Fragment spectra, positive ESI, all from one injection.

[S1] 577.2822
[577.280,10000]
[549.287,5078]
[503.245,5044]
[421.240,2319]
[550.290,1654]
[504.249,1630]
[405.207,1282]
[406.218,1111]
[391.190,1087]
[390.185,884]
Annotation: Neutral losses: CO to 549.287. tR 11.5 min.

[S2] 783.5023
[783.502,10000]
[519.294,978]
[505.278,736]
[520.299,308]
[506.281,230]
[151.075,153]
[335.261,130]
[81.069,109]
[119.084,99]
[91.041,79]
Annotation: Ion formula probably C44H72NaO10+. tR 11.6 min.
Assigned peaks: 81.069 = C6H9+; 151.075 = C9H11O2+; 519.294 = C29H43O8+; 783.502 = C44H72NaO10+ precursor

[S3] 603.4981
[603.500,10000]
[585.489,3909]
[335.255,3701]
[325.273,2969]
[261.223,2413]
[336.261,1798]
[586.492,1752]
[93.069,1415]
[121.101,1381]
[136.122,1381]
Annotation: Ion formula probably C38H67O5+. tR 11.7 min.

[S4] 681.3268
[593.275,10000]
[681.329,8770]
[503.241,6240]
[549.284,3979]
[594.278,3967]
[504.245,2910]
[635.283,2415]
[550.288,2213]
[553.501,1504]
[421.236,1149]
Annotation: Neutral losses: C2H6O to 635.283, C5H8O4 to 549.284. tR 11.7 min.

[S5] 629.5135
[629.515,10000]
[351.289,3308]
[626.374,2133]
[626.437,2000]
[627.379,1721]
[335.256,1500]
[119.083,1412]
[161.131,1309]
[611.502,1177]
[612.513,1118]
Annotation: The ion is C40H69O5+. tR 11.9 min.

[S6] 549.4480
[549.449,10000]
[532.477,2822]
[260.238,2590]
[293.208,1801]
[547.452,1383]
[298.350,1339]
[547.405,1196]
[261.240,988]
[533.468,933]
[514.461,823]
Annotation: No annotation. tR 12.0 min.

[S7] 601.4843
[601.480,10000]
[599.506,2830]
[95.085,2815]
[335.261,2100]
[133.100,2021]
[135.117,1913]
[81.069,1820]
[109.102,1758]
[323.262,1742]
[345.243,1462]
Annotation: Ion formula probably C38H65O5+. This scan alone may not settle the call. tR 12.1 min.

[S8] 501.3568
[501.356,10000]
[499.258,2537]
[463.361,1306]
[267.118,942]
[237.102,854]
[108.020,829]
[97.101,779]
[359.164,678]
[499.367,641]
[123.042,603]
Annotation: Small ions: 97.101 C7H13+. tR 12.2 min.

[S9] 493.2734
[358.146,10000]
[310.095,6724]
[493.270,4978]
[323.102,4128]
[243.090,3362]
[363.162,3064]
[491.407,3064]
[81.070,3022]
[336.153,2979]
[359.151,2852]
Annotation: Small ions: 81.070 C6H9+. tR 12.3 min.

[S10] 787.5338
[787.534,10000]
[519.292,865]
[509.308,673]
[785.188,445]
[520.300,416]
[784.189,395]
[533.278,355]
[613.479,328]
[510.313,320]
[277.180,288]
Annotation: Ion formula probably C44H76NaO10+. tR 12.6 min.

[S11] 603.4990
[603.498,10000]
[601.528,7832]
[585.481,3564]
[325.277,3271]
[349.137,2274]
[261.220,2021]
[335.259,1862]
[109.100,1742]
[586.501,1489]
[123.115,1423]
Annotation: Ion formula probably C38H67O5+. tR 12.6 min.

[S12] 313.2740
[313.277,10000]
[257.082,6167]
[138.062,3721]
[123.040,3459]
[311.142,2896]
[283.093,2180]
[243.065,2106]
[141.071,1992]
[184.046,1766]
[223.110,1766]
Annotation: Unknown. tR 12.9 min.

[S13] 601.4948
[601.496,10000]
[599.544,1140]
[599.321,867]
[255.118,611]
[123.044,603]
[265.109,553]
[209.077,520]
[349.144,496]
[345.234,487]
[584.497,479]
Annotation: Small ions: 123.044 C7H7O2+. tR 13.0 min.

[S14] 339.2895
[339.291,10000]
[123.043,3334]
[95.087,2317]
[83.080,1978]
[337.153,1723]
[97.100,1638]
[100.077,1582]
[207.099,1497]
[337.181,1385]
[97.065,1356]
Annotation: Ion formula probably C21H39O3+. May be an in-source fragment. tR 13.0 min.

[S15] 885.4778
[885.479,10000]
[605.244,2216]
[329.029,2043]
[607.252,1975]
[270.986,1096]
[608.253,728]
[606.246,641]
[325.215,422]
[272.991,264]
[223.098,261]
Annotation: No confident match or formula. tR 13.1 min.

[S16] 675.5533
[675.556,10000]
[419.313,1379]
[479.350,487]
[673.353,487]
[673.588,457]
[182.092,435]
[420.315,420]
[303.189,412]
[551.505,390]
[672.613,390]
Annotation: Ion formula probably C40H76NaO6+. tR 13.3 min.

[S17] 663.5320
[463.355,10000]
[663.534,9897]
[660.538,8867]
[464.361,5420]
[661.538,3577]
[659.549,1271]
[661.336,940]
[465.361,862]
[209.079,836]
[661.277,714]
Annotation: Ion formula probably C42H72NaO4+. tR 13.5 min.
Assigned peaks: 209.079 = C9H14NaO4+; 463.355 = C30H48NaO2+; 464.361 = C30H49NaO2+•; 663.534 = C42H72NaO4+ precursor
Candidates for C42H72O4 [M+Na]+, with the chance of each: C=C(C)C1CCC2(CO)C(O)CC3(C)C(CCC4C5(C)CCC(OC(=O)CCCCCCCCCCC)C(C)(C)C5CCC43C)C12: 0.10; CCCCCCCCCCCC(=O)OC1CCC2(C)C(CCC3(C)C2CC=C2C4CC(C)(C)CCC4(CO)C(O)CC23C)C1(C)C: 0.04; C=C1C(O)CC2(C)C(O)CC3(C)C(CCC4C5(C)CCC(OC(=O)CCCCCCCCCCC)C(C)(C)C5CCC43C)C2C1C: 0.03; not listed: 0.83

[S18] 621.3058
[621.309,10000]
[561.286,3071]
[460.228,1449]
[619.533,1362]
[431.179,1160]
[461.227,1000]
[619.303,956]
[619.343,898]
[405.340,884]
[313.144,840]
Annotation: Ion formula probably C37H41N4O5+. This scan alone may not settle the call. tR 13.5 min.
Assigned peaks: 431.179 = C34H23+ (C3H18N4O5 lost); 460.228 = C32H30NO2+ (C5H11N3O3 lost); 561.286 = C35H37N4O3+ (C2H4O2 lost); 621.309 = C37H41N4O5+ precursor

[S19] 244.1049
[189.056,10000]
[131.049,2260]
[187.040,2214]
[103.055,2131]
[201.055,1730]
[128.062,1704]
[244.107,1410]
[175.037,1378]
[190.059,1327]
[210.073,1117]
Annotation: The ion is C15H15O3+. The selected precursor is its M+1 isotope peak. tR 15.0 min.

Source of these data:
Species: Citrus sinensis
Instrument: maXis 4G
Preparation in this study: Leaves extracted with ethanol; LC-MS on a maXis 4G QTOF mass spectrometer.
This injection: extract: ethanol; method: maXis 4G LC-MS; material: leaf
Data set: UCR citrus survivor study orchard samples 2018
